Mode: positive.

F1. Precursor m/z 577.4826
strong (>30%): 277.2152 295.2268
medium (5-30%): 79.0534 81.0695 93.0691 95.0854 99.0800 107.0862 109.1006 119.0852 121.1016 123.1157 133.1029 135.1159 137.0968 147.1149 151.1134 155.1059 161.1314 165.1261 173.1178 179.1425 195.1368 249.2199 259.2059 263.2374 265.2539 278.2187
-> Best ion formula, uncertain: C36H65O5+. This scan alone may not settle the call. It comes off at 7.1 min.
Fragment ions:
  295.2268 C18H31O3+
  277.2152 C18H29O2+
  263.2374 C18H31O+
  259.2059 C18H27O+
  249.2199 C17H29O+
  195.1368 C12H19O2+
  179.1425 C12H19O+
  165.1261 C11H17O+
  161.1314 C12H17+
  155.1059 C9H15O2+
  137.0968 C9H13O+
  135.1159 C10H15+
  123.1157 C9H15+
  121.1016 C9H13+
  119.0852 C9H11+
  109.1006 C8H13+
  107.0862 C8H11+
  99.0800 C6H11O+
  95.0854 C7H11+
  93.0691 C7H9+
  81.0695 C6H9+
  79.0534 C6H7+

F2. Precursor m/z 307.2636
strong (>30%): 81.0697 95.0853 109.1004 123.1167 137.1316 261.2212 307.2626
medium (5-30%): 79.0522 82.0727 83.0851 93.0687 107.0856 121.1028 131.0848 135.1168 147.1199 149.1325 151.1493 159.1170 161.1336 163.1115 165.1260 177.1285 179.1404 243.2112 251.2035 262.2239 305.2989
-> C20H35O2+; most likely C20H34O2 as [M+H]+. No structure assigned. Class: Fatty Acyls. It comes off at 7.1 min.
Fragment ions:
  307.2626 C20H35O2+ precursor
  261.2212 C18H29O+ (C2H6O lost)
  243.2112 C18H27+ (C2H8O2 lost)
  163.1115 C11H15O+
  159.1170 C12H15+
  149.1325 C11H17+
  137.1316 C10H17+
  135.1168 C10H15+
  131.0848 C10H11+
  123.1167 C9H15+
  109.1004 C8H13+
  107.0856 C8H11+
  95.0853 C7H11+
  93.0687 C7H9+
  83.0851 C6H11+
  81.0697 C6H9+

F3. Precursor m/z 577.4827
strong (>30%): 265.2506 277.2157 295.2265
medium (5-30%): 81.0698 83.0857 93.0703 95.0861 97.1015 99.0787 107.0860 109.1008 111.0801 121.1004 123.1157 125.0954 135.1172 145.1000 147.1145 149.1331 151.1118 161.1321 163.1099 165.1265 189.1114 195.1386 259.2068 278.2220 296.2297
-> Best ion formula, uncertain: C36H65O5+. It comes off at 7.1 min.
Fragment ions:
  295.2265 C18H31O3+
  277.2157 C18H29O2+
  189.1114 C9H17O4+
  165.1265 C11H17O+
  161.1321 C12H17+
  151.1118 C10H15O+
  149.1331 C11H17+
  145.1000 C11H13+
  135.1172 C10H15+
  125.0954 C8H13O+
  123.1157 C9H15+
  121.1004 C9H13+
  111.0801 C7H11O+
  109.1008 C8H13+
  107.0860 C8H11+
  97.1015 C7H13+
  95.0861 C7H11+
  93.0703 C7H9+
  83.0857 C6H11+
  81.0698 C6H9+

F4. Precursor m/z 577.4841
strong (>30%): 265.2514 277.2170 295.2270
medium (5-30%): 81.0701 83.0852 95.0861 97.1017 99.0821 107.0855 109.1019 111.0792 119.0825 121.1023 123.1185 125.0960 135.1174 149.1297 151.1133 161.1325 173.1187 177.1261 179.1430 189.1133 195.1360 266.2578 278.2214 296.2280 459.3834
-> Ion formula C36H65O5+; adduct and structure open. This scan alone may not settle the call. It comes off at 7.1 min.
Fragment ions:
  459.3834 C30H51O3+
  295.2270 C18H31O3+
  265.2514 C18H33O+
  179.1430 C12H19O+
  177.1261 C12H17O+
  161.1325 C12H17+
  135.1174 C10H15+
  125.0960 C8H13O+
  111.0792 C7H11O+
  109.1019 C8H13+
  107.0855 C8H11+
  97.1017 C7H13+
  95.0861 C7H11+
  83.0852 C6H11+
  81.0701 C6H9+

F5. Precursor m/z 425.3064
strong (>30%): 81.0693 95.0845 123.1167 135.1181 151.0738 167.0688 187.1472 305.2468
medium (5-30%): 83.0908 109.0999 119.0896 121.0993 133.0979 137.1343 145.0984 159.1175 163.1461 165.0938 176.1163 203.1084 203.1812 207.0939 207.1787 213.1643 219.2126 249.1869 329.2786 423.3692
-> Ion formula C28H41O3+; adduct and structure open. This scan alone may not settle the call. It comes off at 7.1 min.

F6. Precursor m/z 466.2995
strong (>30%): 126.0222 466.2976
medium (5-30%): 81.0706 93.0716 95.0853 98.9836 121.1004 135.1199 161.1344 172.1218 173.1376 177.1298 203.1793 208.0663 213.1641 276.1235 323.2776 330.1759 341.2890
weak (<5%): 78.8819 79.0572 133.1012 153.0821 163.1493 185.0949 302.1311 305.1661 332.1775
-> Likely Taurolithocholic acid, CC(CCC(=O)NCCS(=O)(=O)O)C1CCC2C3CCC4CC(O)CCC4(C)C3CCC12C or a close isomer (C26H45NO5S, [M+H-H2O]+). Class: Steroids and steroid derivatives. It comes off at 7.1 min.
Fragment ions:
  466.2976 C26H44NO4S+ precursor
  276.1235 C15H18NO4+
  213.1641 C16H21+
  203.1793 C15H23+
  185.0949 C13H13O+
  177.1298 C9H21OS+
  133.1012 C10H13+
  126.0222 C2H8NO3S+
  121.1004 C9H13+
  95.0853 C7H11+
  81.0706 C6H9+
Possible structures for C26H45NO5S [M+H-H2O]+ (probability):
  Taurolithocholic acid, CC(CCC(=O)NCCS(=O)(=O)O)C1CCC2C3CCC4CC(O)CCC4(C)C3CCC12C, p=0.26
  CC(CCC(=O)NCCS(=O)(=O)O)C1CCC2C3C(O)CC4CCCCC4(C)C3CCC12C, p=0.04
  none of these, p=0.70

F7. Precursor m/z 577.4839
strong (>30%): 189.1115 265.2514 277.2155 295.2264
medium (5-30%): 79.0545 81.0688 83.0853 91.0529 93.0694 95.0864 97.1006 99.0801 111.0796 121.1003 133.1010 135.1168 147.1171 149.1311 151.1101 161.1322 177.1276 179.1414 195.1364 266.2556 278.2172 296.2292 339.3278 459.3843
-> Best ion formula, uncertain: C36H65O5+. It comes off at 7.2 min.
Fragment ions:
  459.3843 C30H51O3+
  295.2264 C18H31O3+
  277.2155 C18H29O2+
  265.2514 C18H33O+
  189.1115 C9H17O4+
  177.1276 C12H17O+
  161.1322 C12H17+
  147.1171 C11H15+
  135.1168 C10H15+
  133.1010 C10H13+
  121.1003 C9H13+
  111.0796 C7H11O+
  99.0801 C6H11O+
  97.1006 C7H13+
  93.0694 C7H9+
  83.0853 C6H11+
  81.0688 C6H9+
  79.0545 C6H7+

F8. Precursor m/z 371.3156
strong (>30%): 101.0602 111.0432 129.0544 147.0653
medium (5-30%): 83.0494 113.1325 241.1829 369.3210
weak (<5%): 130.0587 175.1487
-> [M+H]+ of C22H42O4, probably Di(2-ethylhexyl) adipate, CCCCC(CC)COC(=O)CCCCC(=O)OCC(CC)CCCC. Class: Fatty Acyls. It comes off at 7.2 min.
Fragment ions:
  147.0653 C6H11O4+
  129.0544 C6H9O3+
  113.1325 C8H17+
  111.0432 C6H7O2+
  101.0602 C5H9O2+
  83.0494 C5H7O+
Possible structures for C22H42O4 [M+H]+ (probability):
  Di(2-ethylhexyl) adipate, CCCCC(CC)COC(=O)CCCCC(=O)OCC(CC)CCCC, p=0.71
  bis(2,2,4-trimethylpentyl) hexanedioate, CC(C)CC(C)(C)COC(=O)CCCCC(=O)OCC(C)(C)CC(C)C, p=0.05
  Dioctyl adipate, CCCCCCCCOC(=O)CCCCC(=O)OCCCCCCCC, p=0.04
  none of these, p=0.20

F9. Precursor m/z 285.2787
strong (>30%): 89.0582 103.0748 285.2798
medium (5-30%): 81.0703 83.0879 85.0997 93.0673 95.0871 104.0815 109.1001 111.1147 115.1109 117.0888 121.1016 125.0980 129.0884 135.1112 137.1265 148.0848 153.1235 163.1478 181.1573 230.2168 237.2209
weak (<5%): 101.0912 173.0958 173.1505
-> C18H37O2+; most likely C18H36O2 as [M+H]+. No structure assigned. It comes off at 7.2 min.

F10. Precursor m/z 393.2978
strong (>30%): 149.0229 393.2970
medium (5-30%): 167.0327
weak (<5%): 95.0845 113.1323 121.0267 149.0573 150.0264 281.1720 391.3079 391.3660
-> C22H42NaO4+; most likely C22H42O4 as [M+Na]+. No structure assigned. It comes off at 7.3 min.

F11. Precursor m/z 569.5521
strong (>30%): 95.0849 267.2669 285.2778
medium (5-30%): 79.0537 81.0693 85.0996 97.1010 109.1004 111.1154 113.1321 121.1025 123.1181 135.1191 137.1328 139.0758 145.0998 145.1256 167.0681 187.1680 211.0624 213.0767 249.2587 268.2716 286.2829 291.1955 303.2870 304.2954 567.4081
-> Best ion formula, uncertain: C36H73O4+. This scan alone may not settle the call. It comes off at 7.3 min.
Fragment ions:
  285.2778 C18H37O2+
  267.2669 C18H35O+
  187.1680 C11H23O2+
  139.0758 C8H11O2+
  137.1328 C10H17+
  113.1321 C8H17+
  109.1004 C8H13+
  97.1010 C7H13+
  95.0849 C7H11+
  81.0693 C6H9+
  79.0537 C6H7+

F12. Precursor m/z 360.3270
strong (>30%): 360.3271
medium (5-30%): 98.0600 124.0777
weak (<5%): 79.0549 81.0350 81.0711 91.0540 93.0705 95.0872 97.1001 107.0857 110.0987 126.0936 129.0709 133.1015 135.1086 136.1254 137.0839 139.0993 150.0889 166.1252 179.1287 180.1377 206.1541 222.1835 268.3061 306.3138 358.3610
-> Fragments with one fitting formula: 133.1015 C10H13+, 107.0857 C8H11+, 98.0600 C5H8NO+, 91.0540 C7H7+. Often a marker: 91.0540 (benzyl or tropylium); isomers are possible. It comes off at 7.3 min.

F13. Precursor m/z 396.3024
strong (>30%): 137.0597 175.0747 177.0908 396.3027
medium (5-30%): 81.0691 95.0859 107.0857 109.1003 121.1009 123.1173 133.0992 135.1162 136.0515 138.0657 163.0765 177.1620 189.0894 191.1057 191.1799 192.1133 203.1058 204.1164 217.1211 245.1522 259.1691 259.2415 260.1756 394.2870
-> Fragments with one fitting formula: 135.1162 C10H15+, 123.1173 C9H15+, 121.1009 C9H13+, 109.1003 C8H13+, 107.0857 C8H11+, 95.0859 C7H11+, 81.0691 C6H9+. Candidate ion formulas, none certain: C23H43NO2P+ (score 0.10, explains 84%). It comes off at 7.3 min.

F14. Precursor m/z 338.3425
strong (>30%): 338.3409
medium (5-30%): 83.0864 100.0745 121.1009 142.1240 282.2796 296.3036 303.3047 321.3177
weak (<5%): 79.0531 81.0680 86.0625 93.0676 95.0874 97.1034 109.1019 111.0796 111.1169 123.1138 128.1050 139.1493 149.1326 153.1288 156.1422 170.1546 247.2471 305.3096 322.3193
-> Best ion formula, uncertain: C22H44NO+. It comes off at 7.3 min.

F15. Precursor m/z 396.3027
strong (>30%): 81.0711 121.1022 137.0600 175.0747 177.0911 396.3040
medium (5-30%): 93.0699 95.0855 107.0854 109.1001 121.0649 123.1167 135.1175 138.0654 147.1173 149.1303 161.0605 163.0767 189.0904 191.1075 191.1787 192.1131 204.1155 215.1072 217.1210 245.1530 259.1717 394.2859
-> Fragments with one fitting formula: 137.0600 C8H9O2+, 123.1167 C9H15+, 121.0649 C8H9O+, 107.0854 C8H11+, 95.0855 C7H11+, 93.0699 C7H9+. It comes off at 7.4 min.

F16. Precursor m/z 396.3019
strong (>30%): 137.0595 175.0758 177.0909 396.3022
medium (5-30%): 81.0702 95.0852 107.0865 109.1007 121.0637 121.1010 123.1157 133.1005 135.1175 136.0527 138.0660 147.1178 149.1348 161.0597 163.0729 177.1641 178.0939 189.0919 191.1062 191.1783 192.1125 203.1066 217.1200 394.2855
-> Fragments with one fitting formula: 138.0660 C6H8N3O+, 133.1005 C10H13+, 121.1010 C9H13+, 109.1007 C8H13+, 95.0852 C7H11+, 81.0702 C6H9+. Candidate ion formulas, none certain: C23H43NO2P+ (score 0.13, explains 67%). It comes off at 7.4 min.

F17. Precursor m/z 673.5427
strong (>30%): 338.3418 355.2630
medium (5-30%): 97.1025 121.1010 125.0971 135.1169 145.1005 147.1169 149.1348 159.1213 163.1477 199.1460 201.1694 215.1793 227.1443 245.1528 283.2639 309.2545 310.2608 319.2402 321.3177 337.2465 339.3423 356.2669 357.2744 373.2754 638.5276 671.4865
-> Ion formula C42H73O6+; adduct and structure open. This scan alone may not settle the call. Much of the strong signal is not assigned to this ion. It comes off at 7.4 min.

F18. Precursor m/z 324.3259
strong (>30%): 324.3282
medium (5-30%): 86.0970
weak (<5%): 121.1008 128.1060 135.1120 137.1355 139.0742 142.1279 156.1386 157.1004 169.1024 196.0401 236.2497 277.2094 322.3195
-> Fragments with one fitting formula: 156.1386 C9H18NO+, 121.1008 C9H13+, 86.0970 C5H12N+. Often a marker: 86.0970 (leucine or isoleucine immonium); isomers are possible. It comes off at 7.4 min.

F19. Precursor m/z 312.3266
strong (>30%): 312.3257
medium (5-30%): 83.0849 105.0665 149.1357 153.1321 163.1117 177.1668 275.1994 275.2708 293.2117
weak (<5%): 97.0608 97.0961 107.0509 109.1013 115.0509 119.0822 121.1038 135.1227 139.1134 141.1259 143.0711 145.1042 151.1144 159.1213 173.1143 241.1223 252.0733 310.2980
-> Best ion formula, uncertain: C20H42NO+. This scan alone may not settle the call. It comes off at 7.4 min.

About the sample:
Species: Homo sapiens
Instrument: maXis
Method: RP C18 LC-MS/MS positive, maXis qTOF
Extract: 90% ethanol
Material: feces (swab extract)
Dataset: AMG 500 antibiotics 09222016
Keywords: Fecal, American Gut, antibiotic
